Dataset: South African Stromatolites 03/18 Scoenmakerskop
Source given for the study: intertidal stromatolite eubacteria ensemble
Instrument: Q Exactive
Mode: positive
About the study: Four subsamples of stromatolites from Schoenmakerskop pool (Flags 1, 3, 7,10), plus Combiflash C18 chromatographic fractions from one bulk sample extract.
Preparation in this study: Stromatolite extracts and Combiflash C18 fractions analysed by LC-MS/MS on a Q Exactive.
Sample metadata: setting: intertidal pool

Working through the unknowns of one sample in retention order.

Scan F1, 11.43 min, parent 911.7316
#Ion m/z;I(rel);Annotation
911.7318;100;precursor
858.3091;3;
655.4917;11;C39H68NaO6+
615.5010;7;C39H67O5+
613.4818;15;
319.2245;25;C18H32NaO3+
109.1013;5;C8H13+
95.0857;6;C7H11+
91.9032;5;
81.0701;7;C6H9+
Call: Tentative composition C55H100NaO8+.

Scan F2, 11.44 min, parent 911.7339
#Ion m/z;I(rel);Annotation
911.7305;100;precursor
688.4773;3;
655.4925;14;C39H68NaO6+
615.4971;8;
613.4803;19;C37H66NaO5+
319.2246;26;C18H32NaO3+
109.1012;5;C8H13+
95.0855;6;C7H11+
83.0854;3;C6H11+
81.0700;5;C6H9+
Call: Tentative composition C55H100NaO8+.

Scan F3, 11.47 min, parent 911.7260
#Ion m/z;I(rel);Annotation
911.7319;100;precursor
655.4922;11;C39H68NaO6+
639.2816;5;
615.4951;6;C37H68NaO5+
613.4813;13;
607.2607;4;
547.2330;4;
319.2245;20;C18H32NaO3+
109.1018;3;C8H13+
95.0856;4;C7H11+
Call: Tentative composition C55H100NaO8+.

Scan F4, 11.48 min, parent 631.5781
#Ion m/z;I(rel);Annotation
631.5798;45;precursor
613.5674;45;C40H73N2O2+ (loss of H2O)
595.5564;100;C40H71N2O+ (loss of 2 H2O)
Call: Tentative composition C40H75N2O3+. Confidence 0.79.

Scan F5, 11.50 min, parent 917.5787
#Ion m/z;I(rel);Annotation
917.5787;32;precursor
885.5524;60;C55H73N4O6+ (loss of CH4O)
639.2817;61;C36H39N4O7+
607.2557;46;C35H35N4O6+
579.2603;72;C34H35N4O5+
565.2448;64;C33H33N4O5+
552.2730;34;
547.2339;31;C33H31N4O4+
521.2547;34;
503.2443;100;
Call: Tentative composition C56H77N4O7+. Confidence 0.54.
Candidates for C56H76N4O7 [M+H]+, with the chance of each: C=Cc1c(C)c2cc3nc(c4c5nc(cc6[nH]c(cc1[nH]2)c(C)c6CC)C(C)=C5C(=O)OC4(OC)C(=O)OC)C(CCC(=O)OCC=C(C)CCCC(C)CCCC(C)CCCC(C)C)C3C (0.27); C=Cc1c2[nH]c(c1C)C=C1N=C(C(=C(O)C(=O)OC)C3=NC(=CC4=NC(=C2)C(C)=C4CC)C(C)=C3C(=O)OC)C(CCC(=O)OCC=C(C)CCCC(C)CCCC(C)CCCC(C)C)C1C (0.04); other (0.69)

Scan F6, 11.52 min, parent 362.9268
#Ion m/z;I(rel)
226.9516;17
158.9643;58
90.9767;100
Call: Reads as salt cluster ion (C5H5O10Na6+). Confidence 0.94.

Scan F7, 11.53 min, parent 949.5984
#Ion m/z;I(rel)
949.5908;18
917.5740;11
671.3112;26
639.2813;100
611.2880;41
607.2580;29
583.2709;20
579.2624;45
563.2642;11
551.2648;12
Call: Mass differences fit CH4O to 917.5740. No formula scored well. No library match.

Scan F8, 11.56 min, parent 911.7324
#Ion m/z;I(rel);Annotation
911.7305;100;precursor
655.4953;14;
615.4936;5;
613.4783;18;C37H66NaO5+
363.3418;2;
319.2245;19;C18H32NaO3+
109.1011;5;C8H13+
95.0857;5;C7H11+
83.0854;3;C6H11+
81.0701;6;C6H9+
Call: Tentative composition C55H100NaO8+.

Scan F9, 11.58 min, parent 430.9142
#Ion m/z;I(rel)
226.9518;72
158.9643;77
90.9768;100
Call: Reads as salt cluster ion (C6H6O12Na7+). Confidence 0.84.

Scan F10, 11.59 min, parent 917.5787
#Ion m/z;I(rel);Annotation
917.5760;36;precursor
885.5524;65;C55H73N4O6+ (loss of CH4O)
639.2816;68;C36H39N4O7+
607.2559;47;C35H35N4O6+
579.2604;76;C34H35N4O5+
565.2446;67;C33H33N4O5+
552.2730;36;
547.2341;30;C33H31N4O4+
521.2551;31;
503.2443;100;
Call: Tentative composition C56H77N4O7+. Confidence 0.54.
Candidates for C56H76N4O7 [M+H]+, with the chance of each: C=Cc1c(C)c2cc3nc(c4c5nc(cc6[nH]c(cc1[nH]2)c(C)c6CC)C(C)=C5C(=O)OC4(OC)C(=O)OC)C(CCC(=O)OCC=C(C)CCCC(C)CCCC(C)CCCC(C)C)C3C (0.27); C=Cc1c2[nH]c(c1C)C=C1N=C(C(=C(O)C(=O)OC)C3=NC(=CC4=NC(=C2)C(C)=C4CC)C(C)=C3C(=O)OC)C(CCC(=O)OCC=C(C)CCCC(C)CCCC(C)CCCC(C)C)C1C (0.04); other (0.69)

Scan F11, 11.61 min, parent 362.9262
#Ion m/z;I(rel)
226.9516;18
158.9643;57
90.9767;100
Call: Likely inorganic or metal-containing ion. Confidence 0.80.

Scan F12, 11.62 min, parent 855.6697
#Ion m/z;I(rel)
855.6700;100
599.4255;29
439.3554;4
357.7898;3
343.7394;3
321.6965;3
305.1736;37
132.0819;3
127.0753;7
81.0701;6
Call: Fragments with one fitting formula: 127.0753 C7H11O2+, 81.0701 C6H9+. No formula scored well. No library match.

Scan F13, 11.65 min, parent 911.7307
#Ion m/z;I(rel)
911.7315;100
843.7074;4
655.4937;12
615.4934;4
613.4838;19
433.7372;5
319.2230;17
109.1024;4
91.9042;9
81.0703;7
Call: Composition C55H100NaO8+; not identified further. Another ion of the same compound would help confirm this.

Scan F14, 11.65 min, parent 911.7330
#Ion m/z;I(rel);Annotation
911.7314;100;precursor
655.4905;13;C39H68NaO6+
615.5001;8;C39H67O5+
613.4786;17;C37H66NaO5+
517.9670;5;
509.7359;4;
319.2242;16;C18H32NaO3+
190.0042;4;
95.0858;6;C7H11+
81.0699;5;C6H9+
Call: Tentative composition C55H100NaO8+.

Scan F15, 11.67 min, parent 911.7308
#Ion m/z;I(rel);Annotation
911.7306;100;precursor
655.4944;17;C39H68NaO6+
615.4969;7;
613.4811;13;
535.3673;4;
504.0063;3;
359.2549;3;C21H36NaO3+
319.2267;18;C20H31O3+
95.0859;7;C7H11+
91.9058;6;
Call: Tentative composition C55H100NaO8+.

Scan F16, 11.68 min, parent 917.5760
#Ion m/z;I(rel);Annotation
917.5685;43;
885.5532;56;C55H73N4O6+ (loss of CH4O)
639.2825;62;C36H39N4O7+
607.2526;45;
579.2603;62;C34H35N4O5+
565.2467;57;
552.2720;38;C30H38N3O7+
547.2344;26;C33H31N4O4+
521.2552;28;
503.2440;100;
Call: Tentative composition C56H77N4O7+. Confidence 0.54.
Candidates for C56H76N4O7 [M+H]+, with the chance of each: C=Cc1c(C)c2cc3nc(c4c5nc(cc6[nH]c(cc1[nH]2)c(C)c6CC)C(C)=C5C(=O)OC4(OC)C(=O)OC)C(CCC(=O)OCC=C(C)CCCC(C)CCCC(C)CCCC(C)C)C3C (0.27); C=Cc1c2[nH]c(c1C)C=C1N=C(C(=C(O)C(=O)OC)C3=NC(=CC4=NC(=C2)C(C)=C4CC)C(C)=C3C(=O)OC)C(CCC(=O)OCC=C(C)CCCC(C)CCCC(C)CCCC(C)C)C1C (0.04); other (0.69)

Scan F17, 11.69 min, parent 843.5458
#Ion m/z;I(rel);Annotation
587.4657;12;C37H63O5+
565.2415;90;
564.2707;8;
521.2563;19;C32H33N4O3+
507.2393;7;C31H31N4O3+
503.2445;100;C32H31N4O2+
477.2668;6;
293.2088;6;
95.0856;5;C7H11+
81.0701;5;C6H9+
Call: Tentative composition C53H71N4O5+. Confidence 0.54.

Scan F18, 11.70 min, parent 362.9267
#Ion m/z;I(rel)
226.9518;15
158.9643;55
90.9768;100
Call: Reads as salt cluster ion (C5H5O10Na6+). Confidence 0.94.

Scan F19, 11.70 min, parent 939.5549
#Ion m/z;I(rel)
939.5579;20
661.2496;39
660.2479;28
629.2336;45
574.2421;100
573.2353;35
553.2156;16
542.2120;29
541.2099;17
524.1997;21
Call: No formula scored well. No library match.

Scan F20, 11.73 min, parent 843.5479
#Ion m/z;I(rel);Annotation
587.4616;8;C44H59+
565.2433;100;C33H33N4O5+
537.2519;4;
521.2560;20;C32H33N4O3+
503.2443;92;C32H31N4O2+
491.2098;3;
477.2652;5;
95.0858;4;
Call: Tentative composition C53H71N4O5+. Confidence 0.54.

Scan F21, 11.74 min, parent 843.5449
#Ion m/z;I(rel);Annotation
587.4651;5;C37H63O5+
565.2431;100;C33H33N4O5+
537.2514;3;
521.2547;18;C32H33N4O3+
507.2330;4;
503.2446;91;C32H31N4O2+
493.2580;3;
491.2074;4;C30H27N4O3+
477.2665;3;
91.9044;3;
Call: Tentative composition C53H71N4O5+. Confidence 0.54.

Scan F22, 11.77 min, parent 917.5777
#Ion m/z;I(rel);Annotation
639.2795;35;C36H39N4O7+
607.2538;13;C35H35N4O6+
579.2608;16;C34H35N4O5+
565.2447;7;C33H33N4O5+
552.2739;25;C35H38NO5+
551.2656;100;C33H35N4O4+
537.2489;7;C32H33N4O4+
503.2453;12;
479.2441;9;
465.2263;6;
Call: Tentative composition C56H77N4O7+. Confidence 0.54.
Candidates for C56H76N4O7 [M+H]+, with the chance of each: C=Cc1c(C)c2cc3nc(c4c5nc(cc6[nH]c(cc1[nH]2)c(C)c6CC)C(C)=C5C(=O)OC4(OC)C(=O)OC)C(CCC(=O)OCC=C(C)CCCC(C)CCCC(C)CCCC(C)C)C3C (0.27); C=Cc1c2[nH]c(c1C)C=C1N=C(C(=C(O)C(=O)OC)C3=NC(=CC4=NC(=C2)C(C)=C4CC)C(C)=C3C(=O)OC)C(CCC(=O)OCC=C(C)CCCC(C)CCCC(C)CCCC(C)C)C1C (0.04); other (0.69)

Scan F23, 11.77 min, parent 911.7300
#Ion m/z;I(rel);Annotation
911.7301;100;precursor
655.4933;10;C39H68NaO6+
615.4990;6;
613.4880;16;
587.3352;3;
466.4483;4;
319.2256;19;
133.1019;4;C10H13+
95.0855;5;C7H11+
81.0702;5;C6H9+
Call: Tentative composition C55H100NaO8+.

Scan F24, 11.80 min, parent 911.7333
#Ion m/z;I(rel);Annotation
911.7318;100;precursor
655.4925;15;C39H68NaO6+
615.4982;6;
613.4806;12;
319.2243;16;C18H32NaO3+
123.1172;3;C9H15+
109.1015;4;C8H13+
95.0859;4;C7H11+
91.9061;4;
81.0697;2;C6H9+
Call: Tentative composition C55H100NaO8+.

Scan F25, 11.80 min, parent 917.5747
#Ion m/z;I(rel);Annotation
639.2828;100;C36H39N4O7+
607.2529;35;C35H35N4O6+
579.2589;56;C34H35N4O5+
565.2458;27;C33H33N4O5+
552.2701;22;
551.2653;69;C33H35N4O4+
521.2552;15;
503.2461;41;
479.2428;13;
465.2285;14;
Call: Tentative composition C56H77N4O7+. Confidence 0.54.
Candidates for C56H76N4O7 [M+H]+, with the chance of each: C=Cc1c(C)c2cc3nc(c4c5nc(cc6[nH]c(cc1[nH]2)c(C)c6CC)C(C)=C5C(=O)OC4(OC)C(=O)OC)C(CCC(=O)OCC=C(C)CCCC(C)CCCC(C)CCCC(C)C)C3C (0.27); C=Cc1c2[nH]c(c1C)C=C1N=C(C(=C(O)C(=O)OC)C3=NC(=CC4=NC(=C2)C(C)=C4CC)C(C)=C3C(=O)OC)C(CCC(=O)OCC=C(C)CCCC(C)CCCC(C)CCCC(C)C)C1C (0.04); other (0.69)

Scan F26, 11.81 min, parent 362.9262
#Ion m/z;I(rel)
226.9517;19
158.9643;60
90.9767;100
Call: Likely inorganic or metal-containing ion. Confidence 0.80.

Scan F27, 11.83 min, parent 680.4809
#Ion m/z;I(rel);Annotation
663.4543;36;C42H64O4P+ (loss of NH3)
607.3916;53;C38H56O4P+ (loss of C4H11N)
551.3284;51;C34H48O4P+ (loss of C8H19N)
495.2662;100;C30H40O4P+ (loss of C12H27N)
439.2035;49;C26H32O4P+
383.1414;27;C22H24O4P+
327.0788;10;C18H16O4P+
Call: [M+NH4]+ of C42H63O4P, probably Tris(2,4-di-tert-butylphenyl)phosphate, CC(C)(C)c1ccc(OP(=O)(Oc2ccc(C(C)(C)C)cc2C(C)(C)C)Oc2ccc(C(C)(C)C)cc2C(C)(C)C)c(C(C)(C)C)c1. Class: Organic phosphoric acids and derivatives. Confidence 0.84.
Candidates for C42H63O4P [M+NH4]+, with the chance of each: Tris(2,4-di-tert-butylphenyl)phosphate, CC(C)(C)c1ccc(OP(=O)(Oc2ccc(C(C)(C)C)cc2C(C)(C)C)Oc2ccc(C(C)(C)C)cc2C(C)(C)C)c(C(C)(C)C)c1 (0.84); other (0.16)

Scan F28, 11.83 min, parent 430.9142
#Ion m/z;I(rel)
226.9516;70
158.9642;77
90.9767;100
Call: Reads as salt cluster ion (C6H6O12Na7+). Confidence 0.84.

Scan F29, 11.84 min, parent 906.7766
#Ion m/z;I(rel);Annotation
615.4982;100;
591.4975;95;C37H67O5+
587.2299;26;
575.5038;50;C37H67O4+
279.2319;33;C18H31O2+
183.1384;50;C11H19O2+
169.1589;23;C11H21O+
109.1011;29;C8H13+
95.0856;45;C7H11+
81.0701;55;C6H9+
Call: Composition C55H104NO8+; not identified further. Class: Glycerolipids. Confidence 0.97.

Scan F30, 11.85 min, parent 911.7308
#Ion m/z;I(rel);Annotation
911.7317;100;precursor
843.7001;2;
655.4933;14;C39H68NaO6+
615.4949;8;C37H68NaO5+
613.4817;12;
319.2247;19;C18H32NaO3+
183.1376;2;C11H19O2+
109.1014;2;C8H13+
95.0859;4;C7H11+
81.0701;4;C6H9+
Call: Tentative composition C55H100NaO8+.

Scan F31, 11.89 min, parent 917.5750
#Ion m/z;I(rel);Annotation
917.5708;43;precursor
639.2810;100;C36H39N4O7+
638.2762;12;C36H38N4O7+•
607.2566;42;C35H35N4O6+
579.2607;53;C34H35N4O5+
565.2403;24;
552.2704;14;C30H38N3O7+
551.2611;15;C30H37N3O7+•
503.2449;34;
465.2299;12;C29H29N4O2+
Call: Tentative composition C56H77N4O7+. Confidence 0.54.
Candidates for C56H76N4O7 [M+H]+, with the chance of each: C=Cc1c(C)c2cc3nc(c4c5nc(cc6[nH]c(cc1[nH]2)c(C)c6CC)C(C)=C5C(=O)OC4(OC)C(=O)OC)C(CCC(=O)OCC=C(C)CCCC(C)CCCC(C)CCCC(C)C)C3C (0.27); C=Cc1c2[nH]c(c1C)C=C1N=C(C(=C(O)C(=O)OC)C3=NC(=CC4=NC(=C2)C(C)=C4CC)C(C)=C3C(=O)OC)C(CCC(=O)OCC=C(C)CCCC(C)CCCC(C)CCCC(C)C)C1C (0.04); other (0.69)

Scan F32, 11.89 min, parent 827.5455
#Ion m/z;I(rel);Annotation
827.5464;77;precursor
825.6553;4;
549.2496;89;C33H33N4O4+
521.2541;37;C32H33N4O3+
503.2444;100;C32H31N4O2+
476.2198;5;
447.2227;5;
435.2541;5;
199.0510;3;
95.0855;5;C7H11+
Call: Tentative composition C53H71N4O4+. Confidence 0.66.
Candidates for C53H70N4O4 [M+H]+, with the chance of each: C=Cc1c(C)c2cc3nc(c4c5[nH]c(cc6nc(cc1[nH]2)C(C)=C6CC)c(C)c5C(=O)C4=O)C(CCC(=O)OCC=C(C)CCCC(C)CCCC(C)CCCC(C)C)C3C (in silico) (0.08); C=Cc1c(C)c2cc3nc(c4c5[nH]c(cc6nc(cc1[nH]2)C(C=O)=C6CC)c(C)c5C(=O)C4)C(CCC(=O)OCC=C(C)CCCC(C)CCCC(C)CCCC(C)C)C3C (in silico) (0.07); other (0.85)

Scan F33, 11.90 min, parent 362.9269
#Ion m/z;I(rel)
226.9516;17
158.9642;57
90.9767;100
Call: Reads as salt cluster ion (C5H5O10Na6+). Confidence 0.94.

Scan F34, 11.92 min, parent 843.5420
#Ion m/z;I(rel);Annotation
587.4654;3;
565.2444;100;C33H33N4O5+
537.2480;3;
521.2569;18;
503.2444;89;C32H31N4O2+
491.2082;5;C30H27N4O3+
477.2656;4;
Call: Tentative composition C53H71N4O5+. Confidence 0.54.
